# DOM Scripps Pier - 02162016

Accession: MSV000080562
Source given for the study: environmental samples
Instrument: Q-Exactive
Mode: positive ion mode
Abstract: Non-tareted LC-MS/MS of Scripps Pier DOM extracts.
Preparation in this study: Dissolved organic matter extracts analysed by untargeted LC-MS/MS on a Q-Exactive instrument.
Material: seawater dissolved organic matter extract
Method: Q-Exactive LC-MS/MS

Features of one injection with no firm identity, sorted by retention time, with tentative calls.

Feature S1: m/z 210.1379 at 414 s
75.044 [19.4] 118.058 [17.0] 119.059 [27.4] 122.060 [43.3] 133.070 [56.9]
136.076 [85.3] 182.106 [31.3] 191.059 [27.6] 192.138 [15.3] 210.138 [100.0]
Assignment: Precursor loses C2H4 to 182.106. Small ions: 136.076 C8H10NO+. Possible markers: 136.076 (tyrosine immonium). No confident formula. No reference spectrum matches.

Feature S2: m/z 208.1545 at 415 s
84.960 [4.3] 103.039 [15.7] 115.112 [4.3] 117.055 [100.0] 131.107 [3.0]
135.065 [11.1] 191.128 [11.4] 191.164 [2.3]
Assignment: Likely formula C9H18O4 ([M+NH4]+, ion C9H22NO4+). Some main peaks are unassigned, so the spectrum may be mixed.

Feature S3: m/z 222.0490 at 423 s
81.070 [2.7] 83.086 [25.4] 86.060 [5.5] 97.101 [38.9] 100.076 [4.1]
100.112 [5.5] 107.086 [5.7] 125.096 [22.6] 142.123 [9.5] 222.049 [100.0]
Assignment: [M+H]+ of C8H16BrNO; best candidate, uncertain: 8-bromooctanamide, NC(=O)CCCCCCCBr. Confidence 0.51.
Possible structures for C8H16BrNO [M+H]+ (probability): 8-bromooctanamide, NC(=O)CCCCCCCBr (51%); not listed (49%)
Fragment ions: 81.070: C6H9+; 83.086: C6H11+; 86.060: C4H8NO+; 97.101: C7H13+; 100.076: C5H10NO+; 100.112: C6H14N+; 107.086: C8H11+; 142.123: C8H16NO+ (loss of HBr); 222.049: precursor

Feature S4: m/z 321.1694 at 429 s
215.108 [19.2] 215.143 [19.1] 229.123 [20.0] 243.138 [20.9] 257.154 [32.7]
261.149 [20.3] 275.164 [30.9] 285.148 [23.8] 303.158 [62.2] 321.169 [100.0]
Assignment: The ion is C18H25O5+. Confidence 0.98.
Fragment ions: 215.108: C14H15O2+; 215.143: C15H19O+; 229.123: C15H17O2+ (loss of C3H8O3); 243.138: C16H19O2+ (loss of C2H6O3); 257.154: C17H21O2+ (loss of CH2O2 + H2O); 261.149: C16H21O3+ (loss of C2H4O2); 275.164: C17H23O3+ (loss of CH2O2); 285.148: C18H21O3+ (loss of 2 H2O); 321.169: precursor

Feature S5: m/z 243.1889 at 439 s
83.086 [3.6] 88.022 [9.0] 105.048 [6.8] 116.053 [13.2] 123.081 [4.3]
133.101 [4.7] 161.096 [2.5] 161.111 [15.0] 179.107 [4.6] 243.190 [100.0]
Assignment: Small ions: 83.086 C6H11+. Candidate ion formulas, none certain: C13H27N2S+ 0.46. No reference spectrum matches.

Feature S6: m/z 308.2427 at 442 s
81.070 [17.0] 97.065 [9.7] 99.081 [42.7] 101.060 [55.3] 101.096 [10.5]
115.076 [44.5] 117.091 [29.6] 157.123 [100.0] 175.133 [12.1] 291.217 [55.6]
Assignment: Likely formula C15H30O5 ([M+NH4]+, ion C15H34NO5+). Confidence 0.90.
Fragment ions: 81.070: C6H9+; 97.065: C6H9O+; 99.081: C6H11O+; 101.060: C5H9O2+; 101.096: C6H13O+; 115.076: C6H11O2+; 117.091: C6H13O2+; 157.123: C9H17O2+; 175.133: C9H19O3+; 291.217: C15H31O5+ (loss of NH3)

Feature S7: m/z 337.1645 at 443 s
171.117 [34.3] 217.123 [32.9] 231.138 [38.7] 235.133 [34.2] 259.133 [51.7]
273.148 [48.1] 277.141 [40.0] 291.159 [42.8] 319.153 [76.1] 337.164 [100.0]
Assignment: Likely formula C18H24O6 ([M+H]+, ion C18H25O6+). Confidence 0.91.
Fragment ions: 171.117: C13H15+; 217.123: C14H17O2+; 231.138: C15H19O2+; 235.133: C14H19O3+; 259.133: C16H19O3+ (loss of C2H6O3); 273.148: C17H21O3+ (loss of CH2O2 + H2O); 291.159: C17H23O4+ (loss of CH2O2); 337.164: precursor

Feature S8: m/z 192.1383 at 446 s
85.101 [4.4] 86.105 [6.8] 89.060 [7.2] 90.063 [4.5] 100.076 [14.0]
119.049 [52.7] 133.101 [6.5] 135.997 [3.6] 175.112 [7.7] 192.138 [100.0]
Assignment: [M+H]+ of C12H17NO; best candidate, uncertain: DEET, CCN(CC)C(=O)c1cccc(C)c1. Confidence 0.62.
Possible structures for C12H17NO [M+H]+ (probability): DEET, CCN(CC)C(=O)c1cccc(C)c1 (62%); N,N-diethyl-4-methylbenzamide, CCN(CC)C(=O)c1ccc(C)cc1 (5%); not listed (33%)
Fragment ions: 85.101: C6H13+; 100.076: C5H10NO+ (loss of C7H8); 119.049: C8H7O+ (loss of C4H11N); 133.101: C10H13+ (loss of C2H5NO); 175.112: C12H15O+ (loss of NH3); 192.138: precursor

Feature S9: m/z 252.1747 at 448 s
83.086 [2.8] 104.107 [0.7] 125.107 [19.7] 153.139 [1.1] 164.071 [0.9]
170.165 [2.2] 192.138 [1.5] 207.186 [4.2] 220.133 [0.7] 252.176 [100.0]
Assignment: No confident formula. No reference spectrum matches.

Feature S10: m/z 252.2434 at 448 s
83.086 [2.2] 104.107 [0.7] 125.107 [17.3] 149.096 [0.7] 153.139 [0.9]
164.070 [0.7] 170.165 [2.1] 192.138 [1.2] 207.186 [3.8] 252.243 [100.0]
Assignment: [M+H]+ of C15H29N3; best candidate, uncertain: 2,3-dicyclohexyl-1,1-dimethylguanidine, CN(C)C(=NC1CCCCC1)NC1CCCCC1. Class: Organonitrogen compounds. Confidence 0.51.
Possible structures for C15H29N3 [M+H]+ (probability): 2,3-dicyclohexyl-1,1-dimethylguanidine, CN(C)C(=NC1CCCCC1)NC1CCCCC1 (51%); not listed (49%)
Fragment ions: 83.086: C6H11+; 125.107: C7H13N2+; 153.139: C9H17N2+ (loss of C6H13N); 170.165: C9H20N3+ (loss of C6H10); 207.186: C13H23N2+ (loss of C2H7N); 252.243: precursor

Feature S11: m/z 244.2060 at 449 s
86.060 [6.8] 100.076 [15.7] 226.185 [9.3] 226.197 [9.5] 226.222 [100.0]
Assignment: No confident formula. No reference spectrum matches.

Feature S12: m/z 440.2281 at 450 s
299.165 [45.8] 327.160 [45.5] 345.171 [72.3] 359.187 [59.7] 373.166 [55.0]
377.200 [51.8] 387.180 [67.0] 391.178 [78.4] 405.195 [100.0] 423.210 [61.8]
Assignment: The ion is C22H34NO8+. Confidence 1.00.
Fragment ions: 299.165: C19H23O3+; 327.160: C20H23O4+; 345.171: C20H25O5+ (loss of C2H9NO3); 373.166: C21H25O6+ (loss of CH9NO2); 387.180: C22H27O6+ (loss of 2 H2O + NH3)

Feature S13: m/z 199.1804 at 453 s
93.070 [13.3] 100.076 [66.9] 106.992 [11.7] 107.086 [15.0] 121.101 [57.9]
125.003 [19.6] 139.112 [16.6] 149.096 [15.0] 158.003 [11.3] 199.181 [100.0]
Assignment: Likely formula C11H22N2O ([M+H]+, ion C11H23N2O+). Confidence 0.89.
Fragment ions: 93.070: C7H9+; 100.076: C5H10NO+ (loss of C6H13N); 107.086: C8H11+ (loss of C3H12N2O); 121.101: C9H13+ (loss of C2H10N2O); 139.112: C9H15O+ (loss of C2H8N2); 199.181: precursor

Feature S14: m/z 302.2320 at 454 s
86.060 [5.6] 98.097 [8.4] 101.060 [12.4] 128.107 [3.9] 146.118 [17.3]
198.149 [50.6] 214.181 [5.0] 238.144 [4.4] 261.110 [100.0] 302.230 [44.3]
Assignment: Small ions: 146.118 C7H16NO2+, 101.060 C5H9O2+, 98.097 C6H12N+, 86.060 C4H8NO+. No confident formula. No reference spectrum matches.

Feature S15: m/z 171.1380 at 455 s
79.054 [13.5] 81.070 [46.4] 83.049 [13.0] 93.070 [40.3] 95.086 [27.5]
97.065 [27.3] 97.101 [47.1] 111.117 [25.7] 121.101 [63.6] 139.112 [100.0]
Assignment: Tentatively the lipid FA 9:1 methyl ester (C10H18O2, [M+H]+). Confidence 0.56.
Fragment ions: 79.054: C6H7+ (loss of C4H12O2); 81.070: C6H9+ (loss of C4H10O2); 83.049: C5H7O+ (loss of C5H12O); 93.070: C7H9+ (loss of C3H10O2); 95.086: C7H11+ (loss of C3H8O2); 97.065: C6H9O+ (loss of C4H10O); 97.101: C7H13+ (loss of C3H6O2); 111.117: C8H15+ (loss of C2H4O2); 121.101: C9H13+ (loss of CH6O2); 139.112: C9H15O+ (loss of CH4O)
